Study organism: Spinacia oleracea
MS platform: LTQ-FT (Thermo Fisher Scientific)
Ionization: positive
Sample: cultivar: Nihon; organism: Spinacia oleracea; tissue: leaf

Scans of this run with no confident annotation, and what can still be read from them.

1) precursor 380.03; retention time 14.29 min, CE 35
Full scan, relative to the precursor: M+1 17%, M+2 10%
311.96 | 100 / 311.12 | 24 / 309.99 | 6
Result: Likely inorganic or metal-containing ion. A better scan would help confirm this.

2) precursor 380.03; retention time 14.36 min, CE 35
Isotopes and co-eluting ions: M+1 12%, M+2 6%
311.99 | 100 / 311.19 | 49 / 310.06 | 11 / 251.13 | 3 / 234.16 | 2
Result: Likely inorganic or metal-containing ion. A better scan would help confirm this.

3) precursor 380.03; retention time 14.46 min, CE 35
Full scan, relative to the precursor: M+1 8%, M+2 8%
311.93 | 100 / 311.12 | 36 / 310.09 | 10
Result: Likely inorganic or metal-containing ion. A better scan would help confirm this.

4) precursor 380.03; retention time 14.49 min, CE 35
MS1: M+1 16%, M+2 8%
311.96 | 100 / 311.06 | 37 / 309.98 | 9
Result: Likely inorganic or metal-containing ion.

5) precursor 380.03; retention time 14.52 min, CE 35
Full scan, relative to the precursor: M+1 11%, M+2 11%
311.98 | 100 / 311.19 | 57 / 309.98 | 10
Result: Likely inorganic or metal-containing ion. A better scan would help confirm this.

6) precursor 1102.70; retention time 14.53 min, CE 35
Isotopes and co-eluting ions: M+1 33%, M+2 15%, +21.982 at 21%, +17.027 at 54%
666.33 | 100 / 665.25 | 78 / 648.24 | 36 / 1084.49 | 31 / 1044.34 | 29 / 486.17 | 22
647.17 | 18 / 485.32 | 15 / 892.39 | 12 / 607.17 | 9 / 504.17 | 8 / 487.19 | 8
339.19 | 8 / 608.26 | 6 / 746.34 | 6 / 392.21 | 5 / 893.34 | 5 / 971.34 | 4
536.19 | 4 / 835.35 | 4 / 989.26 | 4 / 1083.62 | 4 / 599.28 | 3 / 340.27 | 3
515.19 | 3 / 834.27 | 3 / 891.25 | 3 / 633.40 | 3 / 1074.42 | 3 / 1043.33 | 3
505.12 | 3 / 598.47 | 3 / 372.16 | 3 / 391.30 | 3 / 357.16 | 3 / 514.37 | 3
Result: [M+H]+ of C60H92N8O11; a weak lead is Aureobasidin A, CCC(C)C1NC(=O)C2CCCN2C(=O)C(Cc2ccccc2)N(C)C(=O)C(Cc2ccccc2)NC(=O)C(C(C)C)N(C)C(=O)C(C(C)CC)OC(=O)C(C(C)(C)O)N(C)C(=O)C(CC(C)C)NC(=O)C(C(C)C)N(C)C1=O or something close to it. The selected precursor is its M+1 isotope peak.

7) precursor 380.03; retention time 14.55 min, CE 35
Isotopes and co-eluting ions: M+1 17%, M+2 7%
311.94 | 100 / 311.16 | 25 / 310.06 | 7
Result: Likely inorganic or metal-containing ion. A better scan would help confirm this.

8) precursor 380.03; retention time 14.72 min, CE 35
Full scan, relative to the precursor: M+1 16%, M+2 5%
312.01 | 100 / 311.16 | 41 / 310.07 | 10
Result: Likely inorganic or metal-containing ion. A better scan would help confirm this.

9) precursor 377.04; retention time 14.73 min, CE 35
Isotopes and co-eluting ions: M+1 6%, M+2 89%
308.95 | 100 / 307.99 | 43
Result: Likely inorganic or metal-containing ion. A better scan would help confirm this.

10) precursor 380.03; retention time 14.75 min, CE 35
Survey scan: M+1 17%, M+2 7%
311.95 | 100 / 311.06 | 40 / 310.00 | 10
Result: Likely inorganic or metal-containing ion.

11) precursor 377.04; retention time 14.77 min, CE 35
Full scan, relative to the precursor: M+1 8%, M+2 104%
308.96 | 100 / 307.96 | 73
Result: Likely inorganic or metal-containing ion. A better scan would help confirm this.

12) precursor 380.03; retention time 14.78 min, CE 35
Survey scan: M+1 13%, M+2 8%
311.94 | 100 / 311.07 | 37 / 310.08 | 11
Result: Likely inorganic or metal-containing ion. A better scan would help confirm this.

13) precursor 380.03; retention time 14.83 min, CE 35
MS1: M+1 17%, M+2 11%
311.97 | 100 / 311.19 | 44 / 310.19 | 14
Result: Likely inorganic or metal-containing ion. A better scan would help confirm this.

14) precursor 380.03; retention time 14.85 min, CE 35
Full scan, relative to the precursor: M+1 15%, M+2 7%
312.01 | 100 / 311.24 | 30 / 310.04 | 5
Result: Likely inorganic or metal-containing ion. A better scan would help confirm this.

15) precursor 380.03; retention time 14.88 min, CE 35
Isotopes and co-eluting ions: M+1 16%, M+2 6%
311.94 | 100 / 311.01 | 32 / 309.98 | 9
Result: Likely inorganic or metal-containing ion. A better scan would help confirm this.
